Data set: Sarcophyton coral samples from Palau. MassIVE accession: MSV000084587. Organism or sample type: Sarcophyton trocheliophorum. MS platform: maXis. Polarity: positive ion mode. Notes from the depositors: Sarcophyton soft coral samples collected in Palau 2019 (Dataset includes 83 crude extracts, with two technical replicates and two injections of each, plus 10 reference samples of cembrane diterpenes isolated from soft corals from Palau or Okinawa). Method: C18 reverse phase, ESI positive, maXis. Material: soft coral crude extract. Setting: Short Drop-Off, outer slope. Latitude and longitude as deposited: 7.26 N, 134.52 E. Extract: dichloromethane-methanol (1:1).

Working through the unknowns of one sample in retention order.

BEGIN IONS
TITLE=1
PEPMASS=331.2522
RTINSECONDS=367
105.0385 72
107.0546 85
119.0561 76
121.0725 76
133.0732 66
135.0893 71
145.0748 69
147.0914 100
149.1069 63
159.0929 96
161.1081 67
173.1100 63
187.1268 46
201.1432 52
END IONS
No formula scored well. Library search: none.

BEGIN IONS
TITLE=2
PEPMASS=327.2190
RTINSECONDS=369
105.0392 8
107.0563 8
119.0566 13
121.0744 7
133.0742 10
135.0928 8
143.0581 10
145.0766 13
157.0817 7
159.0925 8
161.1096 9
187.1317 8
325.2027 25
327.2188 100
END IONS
By mass alone: 145.0766 C9H9N2+. No formula scored well. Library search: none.

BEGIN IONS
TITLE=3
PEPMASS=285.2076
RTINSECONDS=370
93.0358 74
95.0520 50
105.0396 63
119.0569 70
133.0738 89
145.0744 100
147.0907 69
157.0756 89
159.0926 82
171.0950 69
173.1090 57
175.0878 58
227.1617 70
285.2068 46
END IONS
By mass alone: 157.0756 C10H9N2+. No formula scored well. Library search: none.

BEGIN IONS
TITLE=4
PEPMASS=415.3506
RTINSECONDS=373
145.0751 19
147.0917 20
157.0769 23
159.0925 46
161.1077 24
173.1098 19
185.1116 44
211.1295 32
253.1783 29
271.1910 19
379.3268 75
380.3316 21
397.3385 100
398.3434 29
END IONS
Precursor loses H2O to 397.3385. By mass alone: 161.1077 C10H13N2+, 147.0917 C9H11N2+. No formula scored well. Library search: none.

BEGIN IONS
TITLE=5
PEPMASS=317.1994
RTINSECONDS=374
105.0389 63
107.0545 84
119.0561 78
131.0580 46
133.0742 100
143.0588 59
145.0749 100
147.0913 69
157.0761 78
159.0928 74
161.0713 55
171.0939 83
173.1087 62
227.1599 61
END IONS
By mass alone: 157.0761 C10H9N2+, 147.0913 C9H11N2+. No formula scored well. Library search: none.

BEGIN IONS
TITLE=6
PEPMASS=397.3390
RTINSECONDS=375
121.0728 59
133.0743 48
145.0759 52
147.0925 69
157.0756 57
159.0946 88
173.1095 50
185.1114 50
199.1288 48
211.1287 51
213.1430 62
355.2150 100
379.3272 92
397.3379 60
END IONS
Precursor loses H2O to 379.3272. By mass alone: 157.0756 C10H9N2+, 145.0759 C9H9N2+. No formula scored well. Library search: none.

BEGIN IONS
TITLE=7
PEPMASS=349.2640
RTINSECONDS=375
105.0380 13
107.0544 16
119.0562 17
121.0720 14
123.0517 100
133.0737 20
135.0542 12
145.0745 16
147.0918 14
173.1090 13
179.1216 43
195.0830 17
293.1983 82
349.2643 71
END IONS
By mass alone: 147.0918 C9H11N2+. No formula scored well. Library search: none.

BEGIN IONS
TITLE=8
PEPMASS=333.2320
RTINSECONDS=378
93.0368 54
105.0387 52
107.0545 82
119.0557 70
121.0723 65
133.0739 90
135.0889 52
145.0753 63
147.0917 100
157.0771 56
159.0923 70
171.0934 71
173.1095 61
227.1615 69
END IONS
By mass alone: 147.0917 C9H11N2+. No formula scored well. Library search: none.

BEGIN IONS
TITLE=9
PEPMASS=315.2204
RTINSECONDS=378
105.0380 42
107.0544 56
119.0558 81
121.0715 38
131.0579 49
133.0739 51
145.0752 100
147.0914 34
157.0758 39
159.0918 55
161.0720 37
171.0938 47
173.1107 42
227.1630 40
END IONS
No formula scored well. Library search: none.

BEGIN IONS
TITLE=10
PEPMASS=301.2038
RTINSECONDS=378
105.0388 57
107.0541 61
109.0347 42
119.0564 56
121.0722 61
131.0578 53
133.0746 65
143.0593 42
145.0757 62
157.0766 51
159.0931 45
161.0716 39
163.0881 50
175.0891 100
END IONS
By mass alone: 157.0766 C10H9N2+, 145.0757 C9H9N2+. No formula scored well. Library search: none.

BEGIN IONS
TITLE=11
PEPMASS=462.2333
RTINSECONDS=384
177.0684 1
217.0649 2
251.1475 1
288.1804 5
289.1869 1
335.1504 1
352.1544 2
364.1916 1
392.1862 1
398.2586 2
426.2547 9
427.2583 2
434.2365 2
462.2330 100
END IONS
Precursor loses CO to 434.2365, HCl to 426.2547. No formula scored well. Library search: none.

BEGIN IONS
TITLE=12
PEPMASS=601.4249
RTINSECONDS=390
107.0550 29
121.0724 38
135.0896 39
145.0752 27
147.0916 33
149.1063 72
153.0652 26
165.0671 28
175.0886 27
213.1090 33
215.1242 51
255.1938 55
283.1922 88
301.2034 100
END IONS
By mass alone: 147.0916 C9H11N2+. No formula scored well. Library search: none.

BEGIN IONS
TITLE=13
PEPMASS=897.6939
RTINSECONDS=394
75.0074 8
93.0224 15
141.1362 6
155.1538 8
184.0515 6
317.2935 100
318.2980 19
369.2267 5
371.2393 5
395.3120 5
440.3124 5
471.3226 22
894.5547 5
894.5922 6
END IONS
By mass alone: 155.1538 C9H19N2+, 75.0074 C2H3O3+. No formula scored well. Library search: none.

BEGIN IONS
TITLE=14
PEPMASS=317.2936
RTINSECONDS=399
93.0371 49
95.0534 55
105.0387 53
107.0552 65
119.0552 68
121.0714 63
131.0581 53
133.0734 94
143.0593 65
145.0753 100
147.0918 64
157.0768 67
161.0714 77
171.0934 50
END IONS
By mass alone: 147.0918 C9H11N2+. No formula scored well. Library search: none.

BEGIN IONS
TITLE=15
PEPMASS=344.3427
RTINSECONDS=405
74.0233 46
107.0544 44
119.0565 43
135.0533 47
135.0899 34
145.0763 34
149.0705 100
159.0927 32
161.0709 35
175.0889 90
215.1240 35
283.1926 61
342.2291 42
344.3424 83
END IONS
By mass alone: 74.0233 C2H4NO2+. No formula scored well. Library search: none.

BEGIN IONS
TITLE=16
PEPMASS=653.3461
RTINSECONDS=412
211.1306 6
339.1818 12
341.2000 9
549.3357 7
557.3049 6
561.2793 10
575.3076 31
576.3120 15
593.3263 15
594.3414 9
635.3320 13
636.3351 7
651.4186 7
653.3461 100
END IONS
No formula scored well. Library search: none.

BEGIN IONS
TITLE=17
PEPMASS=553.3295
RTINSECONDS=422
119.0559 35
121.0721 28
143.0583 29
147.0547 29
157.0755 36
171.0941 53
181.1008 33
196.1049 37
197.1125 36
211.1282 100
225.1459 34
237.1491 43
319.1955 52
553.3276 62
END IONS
By mass alone: 157.0755 C10H9N2+. No formula scored well. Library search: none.

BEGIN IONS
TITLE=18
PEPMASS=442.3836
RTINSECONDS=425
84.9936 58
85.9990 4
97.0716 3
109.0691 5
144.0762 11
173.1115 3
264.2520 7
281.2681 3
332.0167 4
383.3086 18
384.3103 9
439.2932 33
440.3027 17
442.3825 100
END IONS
Precursor loses C3H9N to 383.3086. By mass alone: 144.0762 C5H10N3O2+. No formula scored well. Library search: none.

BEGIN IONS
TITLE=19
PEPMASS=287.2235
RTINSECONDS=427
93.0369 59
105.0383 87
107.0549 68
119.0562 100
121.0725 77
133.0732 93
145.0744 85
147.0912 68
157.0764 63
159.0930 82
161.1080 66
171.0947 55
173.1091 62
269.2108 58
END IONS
By mass alone: 157.0764 C10H9N2+, 147.0912 C9H11N2+. No formula scored well. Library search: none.

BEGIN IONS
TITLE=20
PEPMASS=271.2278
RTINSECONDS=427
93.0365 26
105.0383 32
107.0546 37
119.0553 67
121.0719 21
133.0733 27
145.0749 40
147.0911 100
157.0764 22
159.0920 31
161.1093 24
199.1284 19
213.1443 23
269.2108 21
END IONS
No formula scored well. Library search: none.

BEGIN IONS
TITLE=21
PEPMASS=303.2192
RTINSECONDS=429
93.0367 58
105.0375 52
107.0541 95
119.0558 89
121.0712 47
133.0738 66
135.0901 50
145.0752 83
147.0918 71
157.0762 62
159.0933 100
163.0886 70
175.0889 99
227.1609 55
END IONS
By mass alone: 157.0762 C10H9N2+, 147.0918 C9H11N2+. No formula scored well. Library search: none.

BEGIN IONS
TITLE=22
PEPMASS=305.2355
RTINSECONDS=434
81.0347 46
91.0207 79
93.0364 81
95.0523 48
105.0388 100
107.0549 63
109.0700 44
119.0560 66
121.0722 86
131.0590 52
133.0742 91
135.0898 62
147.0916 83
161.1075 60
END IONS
By mass alone: 161.1075 C10H13N2+. No formula scored well. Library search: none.

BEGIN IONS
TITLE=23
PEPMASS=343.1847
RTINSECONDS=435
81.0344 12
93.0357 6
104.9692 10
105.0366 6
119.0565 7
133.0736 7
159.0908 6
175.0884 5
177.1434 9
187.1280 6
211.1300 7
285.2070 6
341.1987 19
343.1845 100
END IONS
No formula scored well. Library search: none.

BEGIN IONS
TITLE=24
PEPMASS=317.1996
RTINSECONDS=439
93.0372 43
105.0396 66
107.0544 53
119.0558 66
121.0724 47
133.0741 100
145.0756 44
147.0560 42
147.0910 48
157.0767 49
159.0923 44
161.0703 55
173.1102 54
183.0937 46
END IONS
By mass alone: 159.0923 C10H11N2+, 145.0756 C9H9N2+. Possible markers: 159.0923 (tryptophan immonium). No formula scored well. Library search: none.

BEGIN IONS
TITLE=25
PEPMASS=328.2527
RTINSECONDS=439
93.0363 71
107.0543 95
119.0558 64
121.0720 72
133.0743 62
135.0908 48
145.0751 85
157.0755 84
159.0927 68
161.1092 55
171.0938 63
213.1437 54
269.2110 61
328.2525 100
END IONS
No formula scored well. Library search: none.

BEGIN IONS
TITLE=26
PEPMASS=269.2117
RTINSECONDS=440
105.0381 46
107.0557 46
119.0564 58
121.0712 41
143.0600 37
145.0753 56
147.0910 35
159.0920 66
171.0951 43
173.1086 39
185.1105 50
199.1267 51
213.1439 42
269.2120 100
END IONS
No formula scored well. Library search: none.

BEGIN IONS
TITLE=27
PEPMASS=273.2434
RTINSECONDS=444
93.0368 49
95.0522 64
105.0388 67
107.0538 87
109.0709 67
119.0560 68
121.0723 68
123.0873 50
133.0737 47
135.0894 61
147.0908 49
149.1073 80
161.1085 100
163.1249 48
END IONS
No formula scored well. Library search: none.

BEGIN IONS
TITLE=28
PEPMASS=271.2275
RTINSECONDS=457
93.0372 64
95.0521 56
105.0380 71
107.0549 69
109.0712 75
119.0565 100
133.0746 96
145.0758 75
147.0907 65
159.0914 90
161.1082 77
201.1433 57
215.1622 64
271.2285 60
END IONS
No formula scored well. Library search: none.

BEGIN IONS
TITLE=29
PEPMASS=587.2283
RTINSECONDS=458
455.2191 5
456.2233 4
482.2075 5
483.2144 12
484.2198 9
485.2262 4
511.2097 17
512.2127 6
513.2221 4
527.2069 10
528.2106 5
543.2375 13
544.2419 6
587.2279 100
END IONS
Precursor loses CO2 to 543.2375, C2H4O2 to 527.2069. Tentative formulas, best first: C26H39N2O11S+ 0.14. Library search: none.
